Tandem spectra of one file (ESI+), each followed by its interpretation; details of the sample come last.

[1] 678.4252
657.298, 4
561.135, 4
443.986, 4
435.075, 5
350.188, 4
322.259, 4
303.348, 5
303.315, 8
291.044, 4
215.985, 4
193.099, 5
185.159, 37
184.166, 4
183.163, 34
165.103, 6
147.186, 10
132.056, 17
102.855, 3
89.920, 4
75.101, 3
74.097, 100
Small ions: 165.103 C9H13N2O+, 132.056 C7H6N3+. No formula scored well. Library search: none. Observed at 0.6 min.

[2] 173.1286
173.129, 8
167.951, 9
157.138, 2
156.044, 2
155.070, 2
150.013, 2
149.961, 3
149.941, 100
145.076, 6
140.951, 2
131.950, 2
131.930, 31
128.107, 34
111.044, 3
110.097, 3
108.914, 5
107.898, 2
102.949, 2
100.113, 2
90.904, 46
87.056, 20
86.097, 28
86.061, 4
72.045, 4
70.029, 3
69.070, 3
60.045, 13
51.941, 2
Ion formula C8H17N2O2+; adduct and structure open. A better scan would help confirm this. Observed at 0.7 min.

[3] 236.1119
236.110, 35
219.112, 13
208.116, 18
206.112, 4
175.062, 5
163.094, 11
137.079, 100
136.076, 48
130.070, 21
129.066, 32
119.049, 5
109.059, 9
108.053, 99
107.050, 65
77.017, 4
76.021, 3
Ion formula C12H15N2O3+; adduct and structure open. Class: Carboxylic acids and derivatives. What was isolated is the M+1 isotope of that ion. Observed at 0.7 min.

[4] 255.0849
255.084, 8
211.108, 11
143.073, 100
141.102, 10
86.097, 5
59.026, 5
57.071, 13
Likely formula C11H12N4O2 ([M+Na]+, ion C11H12N4NaO2+). Another ion of the same compound would help confirm this. Observed at 0.7 min.
Peaks: 57.071 C4H9+ loss of C7H3N4NaO2; 143.073 C10H9N+•; 255.084 C11H12N4NaO2+ precursor

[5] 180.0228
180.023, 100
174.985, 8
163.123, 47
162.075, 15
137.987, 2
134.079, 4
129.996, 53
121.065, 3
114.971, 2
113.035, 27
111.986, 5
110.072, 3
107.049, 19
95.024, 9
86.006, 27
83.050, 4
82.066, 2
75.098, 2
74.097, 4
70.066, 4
Small ions: 107.049 C7H7O+, 95.024 C4H3N2O+. No formula scored well. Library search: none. Observed at 0.7 min.

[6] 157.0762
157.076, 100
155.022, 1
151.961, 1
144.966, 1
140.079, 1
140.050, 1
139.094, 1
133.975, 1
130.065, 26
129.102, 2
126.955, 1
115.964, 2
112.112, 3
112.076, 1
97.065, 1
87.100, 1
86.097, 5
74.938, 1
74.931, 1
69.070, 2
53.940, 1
Likely formula C10H8N2 ([M+H]+, ion C10H9N2+). Observed at 0.9 min.
Peaks: 130.065 C9H8N+ loss of HCN; 157.076 C10H9N2+ precursor

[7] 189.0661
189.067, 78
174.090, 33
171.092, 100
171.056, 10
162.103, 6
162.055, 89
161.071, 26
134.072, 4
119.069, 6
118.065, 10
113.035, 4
Ion formula C10H9N2O2+; adduct and structure open. Observed at 1.2 min.

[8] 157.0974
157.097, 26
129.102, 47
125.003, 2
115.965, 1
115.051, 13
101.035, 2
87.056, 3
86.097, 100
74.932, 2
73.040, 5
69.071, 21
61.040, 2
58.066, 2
Likely formula C7H12N2O2 ([M+H]+, ion C7H13N2O2+). Observed at 1.4 min.
Peaks: 69.071 C5H9+ loss of C2H4N2O2; 73.040 C2H5N2O+ loss of C5H8O; 86.097 C5H12N+ loss of C2HNO2; 115.051 C4H7N2O2+ loss of C3H6; 129.102 C6H13N2O+ loss of CO; 157.097 C7H13N2O2+ precursor
Candidates, with the chance of each: 5-isobutylhydantoin, CC(C)CC1NC(=O)NC1=O as [M+H]+: 0.13; 5-butan-2-ylimidazolidine-2,4-dione, CCC(C)C1NC(=O)NC1=O as [M+H]+: 0.05; CC(C)CC(NC(N)=O)C(=O)O as [M+H-H2O]+: 0.04; something else: 0.78

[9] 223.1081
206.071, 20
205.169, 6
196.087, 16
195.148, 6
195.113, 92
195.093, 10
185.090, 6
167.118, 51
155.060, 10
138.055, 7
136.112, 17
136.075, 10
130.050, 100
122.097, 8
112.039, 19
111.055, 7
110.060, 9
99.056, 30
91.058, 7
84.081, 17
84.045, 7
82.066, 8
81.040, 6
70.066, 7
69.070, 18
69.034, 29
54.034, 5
Precursor loses CO to 195.113. Small ions: 167.118 C9H15N2O+, 138.055 C7H8NO2+, 130.050 C5H8NO3+, 112.039 C5H6NO2+, 111.055 C5H7N2O+, 110.060 C6H8NO+, 99.056 C4H7N2O+, 84.081 C5H10N+, 84.045 C4H6NO+, 82.066 C5H8N+, 70.066 C4H8N+, 69.070 C5H9+, 69.034 C4H5O+, 54.034 C3H4N+. Ranked ion formulas (unconfirmed): C11H15N2O3+ (score 0.47, explains 72%). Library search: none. Observed at 1.4 min.

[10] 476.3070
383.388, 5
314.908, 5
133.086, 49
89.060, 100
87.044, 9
[M+NH4]+ of C20H42O11, probably decaethylene glycol, OCCOCCOCCOCCOCCOCCOCCOCCOCCOCCO. Observed at 1.7 min.
Peaks: 87.044 C4H7O2+; 89.060 C4H9O2+ (piece *CCOCCO); 133.086 C6H13O3+ (piece *CCOCCOCCO)
Candidates for C20H42O11 [M+NH4]+, with the chance of each: decaethylene glycol, OCCOCCOCCOCCOCCOCCOCCOCCOCCOCCO: 0.81; COC(COCCOCCOCCOCCOCCOCCOCCOCCO)OC: 0.03; something else: 0.16

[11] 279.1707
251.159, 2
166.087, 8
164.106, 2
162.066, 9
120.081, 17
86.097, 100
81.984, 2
[M+H]+ of C15H22N2O3; a weak lead is H-Leu-Phe-OH, CC(C)CC(N)C(=O)NC(Cc1ccccc1)C(=O)O or something close to it. Class: Carboxylic acids and derivatives. Observed at 1.8 min.
Peaks: 86.097 C5H12N+ loss of C10H11NO3; 120.081 C8H10N+ loss of C7H13NO3; 166.087 C9H12NO2+ loss of C6H11NO
Candidates for C15H22N2O3 [M+H]+, with the chance of each: H-Leu-Phe-OH, CC(C)CC(N)C(=O)NC(Cc1ccccc1)C(=O)O: 0.52; H-Ile-Phe, CCC(C)C(N)C(=O)NC(Cc1ccccc1)C(=O)O: 0.06; something else: 0.42

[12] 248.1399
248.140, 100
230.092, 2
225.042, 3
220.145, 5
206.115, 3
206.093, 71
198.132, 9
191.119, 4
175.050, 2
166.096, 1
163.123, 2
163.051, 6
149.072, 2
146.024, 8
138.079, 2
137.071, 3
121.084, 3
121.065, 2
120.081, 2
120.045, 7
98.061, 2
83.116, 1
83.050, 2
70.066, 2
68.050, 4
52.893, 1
Precursor loses C3H6 to 206.093. Ranked ion formulas (unconfirmed): C13H18N3O2+ (score 0.27, explains 69%). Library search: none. Observed at 2.1 min.

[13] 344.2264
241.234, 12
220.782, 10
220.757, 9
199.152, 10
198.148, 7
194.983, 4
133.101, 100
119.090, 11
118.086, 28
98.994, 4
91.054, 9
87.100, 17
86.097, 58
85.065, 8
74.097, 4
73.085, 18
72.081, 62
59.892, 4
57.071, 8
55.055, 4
Likely formula C17H30N2O5 ([M+H]+, ion C17H31N2O5+). Class: Carboxylic acids and derivatives. What was isolated is the M+1 isotope of that ion. Observed at 4.0 min.

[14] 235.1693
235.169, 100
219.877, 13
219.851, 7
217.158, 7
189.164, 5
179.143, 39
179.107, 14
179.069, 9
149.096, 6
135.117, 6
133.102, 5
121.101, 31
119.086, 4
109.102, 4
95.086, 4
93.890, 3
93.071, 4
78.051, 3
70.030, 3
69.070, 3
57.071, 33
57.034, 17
Likely formula C15H22O2 ([M+H]+, ion C15H23O2+). Observed at 4.4 min.
Peaks: 57.034 C3H5O+ loss of C12H18O; 57.071 C4H9+ loss of C11H14O2; 69.070 C5H9+ loss of C10H14O2; 93.071 C7H9+ loss of C8H14O2; 95.086 C7H11+ loss of C8H12O2; 109.102 C8H13+ loss of C7H10O2; 119.086 C9H11+ loss of C6H12O2; 121.101 C9H13+ loss of C6H10O2; 133.102 C10H13+ loss of C5H10O2; 135.117 C10H15+ loss of C5H8O2; 149.096 C10H13O+ loss of C5H10O; 179.107 C11H15O2+ loss of C4H8; 179.143 C12H19O+ loss of C3H4O; 189.164 C14H21+ loss of CH2O2; 235.169 C15H23O2+ precursor

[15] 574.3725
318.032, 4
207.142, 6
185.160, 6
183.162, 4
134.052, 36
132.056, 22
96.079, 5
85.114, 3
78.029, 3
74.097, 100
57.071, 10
Small ions: 132.056 C7H6N3+, 74.097 C4H12N+. No formula scored well. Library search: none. Observed at 5.3 min.

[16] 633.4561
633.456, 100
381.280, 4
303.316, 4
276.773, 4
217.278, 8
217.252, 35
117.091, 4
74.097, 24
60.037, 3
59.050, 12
Ion formula probably C32H66NaO10+. Another ion of the same compound would help confirm this. Observed at 5.5 min.

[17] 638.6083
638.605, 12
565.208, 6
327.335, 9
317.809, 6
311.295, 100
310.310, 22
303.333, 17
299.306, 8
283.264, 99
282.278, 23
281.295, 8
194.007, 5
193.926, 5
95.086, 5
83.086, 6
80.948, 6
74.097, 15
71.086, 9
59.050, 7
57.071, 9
Ion formula C40H80NO4+; adduct and structure open. A better scan would help confirm this. Observed at 6.3 min.
Peaks: 57.071 C4H9+; 59.050 C3H7O+; 71.086 C5H11+; 83.086 C6H11+; 95.086 C7H11+; 283.264 C18H35O2+; 310.310 C20H40NO+; 311.295 C20H39O2+; 638.605 C40H80NO4+ precursor

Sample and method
Organism or sample type: Bacillus subtilis
Treatment: sulfadimethoxine
Project: ChemProp2-Xenobiotic Metabolism
Tags: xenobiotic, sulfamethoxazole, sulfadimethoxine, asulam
